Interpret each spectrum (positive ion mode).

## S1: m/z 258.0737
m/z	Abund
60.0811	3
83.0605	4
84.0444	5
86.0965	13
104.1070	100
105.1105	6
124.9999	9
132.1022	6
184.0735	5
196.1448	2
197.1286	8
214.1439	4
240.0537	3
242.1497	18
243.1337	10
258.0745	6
[M+K]+ of C9H17NO5, probably pantothenic acid, CC(C)(CO)C(O)C(=O)NCCC(=O)O. This ion alone may not settle the call. Estimated probability 0.80. RT = 36 s.
Fragment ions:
  84.0444: C4H6NO+
  86.0965: C5H12N+
  104.1070: C5H14NO+
  124.9999: C4H6KO2+
  132.1022: C6H14NO2+
  184.0735: C7H15KNO2+ (loss of C2H2O3)
  258.0745: C9H17KNO5+ precursor

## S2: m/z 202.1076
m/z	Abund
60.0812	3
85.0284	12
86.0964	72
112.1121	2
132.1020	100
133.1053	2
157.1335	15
Likely formula C9H15NO4 ([M+H]+, ion C9H16NO4+). Estimated probability 0.89. RT = 37 s.
Fragment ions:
  85.0284: C4H5O2+
  86.0964: C5H12N+
  132.1020: C6H14NO2+ (loss of C3H2O2)

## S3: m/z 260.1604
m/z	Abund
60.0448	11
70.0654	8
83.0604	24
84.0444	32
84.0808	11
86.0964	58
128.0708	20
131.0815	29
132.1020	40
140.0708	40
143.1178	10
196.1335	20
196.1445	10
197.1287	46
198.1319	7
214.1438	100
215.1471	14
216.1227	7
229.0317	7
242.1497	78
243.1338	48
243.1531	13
Likely formula C11H21N3O4 ([M+H]+, ion C11H22N3O4+). Estimated probability 0.93. RT = 37 s.
Fragment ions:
  60.0448: C2H6NO+
  70.0654: C4H8N+
  83.0604: C4H7N2+
  84.0444: C4H6NO+
  84.0808: C5H10N+
  86.0964: C5H12N+
  128.0708: C6H10NO2+
  131.0815: C5H11N2O2+
  132.1020: C6H14NO2+
  140.0708: C7H10NO2+
  143.1178: C7H15N2O+
  196.1445: C10H18N3O+ (loss of CH2O2 + H2O)
  197.1287: C10H17N2O2+ (loss of CH5NO2)
  216.1227: C10H18NO4+ (loss of CH4N2)
  242.1497: C11H20N3O3+ (loss of H2O)
  243.1338: C11H19N2O4+ (loss of NH3)

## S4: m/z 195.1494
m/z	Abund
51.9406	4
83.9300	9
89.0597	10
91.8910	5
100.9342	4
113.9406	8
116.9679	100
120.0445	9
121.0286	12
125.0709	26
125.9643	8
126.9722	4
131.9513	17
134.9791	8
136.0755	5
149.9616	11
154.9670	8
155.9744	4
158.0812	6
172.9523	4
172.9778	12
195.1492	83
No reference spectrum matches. No confident formula. Fragments with one fitting formula: 125.0709 C6H9N2O+. RT = 45 s

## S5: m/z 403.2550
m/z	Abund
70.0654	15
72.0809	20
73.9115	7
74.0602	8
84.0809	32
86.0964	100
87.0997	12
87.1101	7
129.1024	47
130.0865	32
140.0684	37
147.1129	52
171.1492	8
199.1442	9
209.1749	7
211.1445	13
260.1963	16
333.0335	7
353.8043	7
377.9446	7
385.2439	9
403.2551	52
Likely formula C18H34N4O6 ([M+H]+, ion C18H35N4O6+). Estimated probability 0.85. RT = 47 s.
Fragment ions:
  70.0654: C4H8N+
  72.0809: C4H10N+
  74.0602: C3H8NO+
  84.0809: C5H10N+
  86.0964: C5H12N+
  129.1024: C6H13N2O+
  130.0865: C6H12NO2+
  140.0684: C5H8N4O+•
  147.1129: C6H15N2O2+
  171.1492: C9H19N2O+
  199.1442: C10H19N2O2+
  211.1445: C11H19N2O2+
  260.1963: C12H26N3O3+
  385.2439: C18H33N4O5+ (loss of H2O)
  403.2551: C18H35N4O6+ precursor

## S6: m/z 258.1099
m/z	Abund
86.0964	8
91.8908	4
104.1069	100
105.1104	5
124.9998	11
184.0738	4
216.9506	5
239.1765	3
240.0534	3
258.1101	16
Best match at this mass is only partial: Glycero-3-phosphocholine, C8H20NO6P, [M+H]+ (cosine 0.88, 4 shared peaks). Ranked ion formulas (unconfirmed): C8H21NO6P+, score 0.52. If C8H21NO6P+: fragments: 184.0738 C5H15NO4P+, 124.9998 C2H6O4P+, 104.1069 C5H14NO+, 86.0964 C5H12N+. RT = 49 s

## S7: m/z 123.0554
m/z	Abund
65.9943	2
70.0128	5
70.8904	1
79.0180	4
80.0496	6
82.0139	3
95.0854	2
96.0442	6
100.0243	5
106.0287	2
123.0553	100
[M+H]+ of C6H6N2O, probably Nicotinamide, NC(=O)c1cccnc1. RT = 53 s

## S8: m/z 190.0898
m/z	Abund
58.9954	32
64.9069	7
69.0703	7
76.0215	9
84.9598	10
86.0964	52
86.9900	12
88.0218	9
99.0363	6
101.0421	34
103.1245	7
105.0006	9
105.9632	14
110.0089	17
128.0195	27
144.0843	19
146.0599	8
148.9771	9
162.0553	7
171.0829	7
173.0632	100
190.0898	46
Tentatively 2-(2-methylpropyl)-1,3-thiazolidine-4-carboxylic acid, CC(C)CC1NC(C(=O)O)CS1 (C8H15NO2S, [M+H]+). Estimated probability 0.63. RT = 114 s.
Possible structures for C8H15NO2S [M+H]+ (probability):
  2-(2-methylpropyl)-1,3-thiazolidine-4-carboxylic acid, CC(C)CC1NC(C(=O)O)CS1, p=0.63
  2-butan-2-yl-1,3-thiazolidine-4-carboxylic acid, CCC(C)C1NC(C(=O)O)CS1, p=0.05
  none of these, p=0.32
Fragment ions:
  58.9954: C2H3S+
  69.0703: C5H9+
  76.0215: C2H6NS+
  86.0964: C5H12N+
  86.9900: C3H3OS+
  88.0218: C3H6NS+
  101.0421: C5H9S+ (loss of C3H7NO2)
  105.0006: C3H5O2S+ (loss of C5H11N)
  144.0843: C7H14NS+ (loss of CH2O2)
  173.0632: C8H13O2S+ (loss of NH3)
  190.0898: C8H16NO2S+ precursor

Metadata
Source: Mus sp.
Acquired on: Q Exactive
Material: small intestine lumen contents
Data set: Mice GI lumen contents
MassIVE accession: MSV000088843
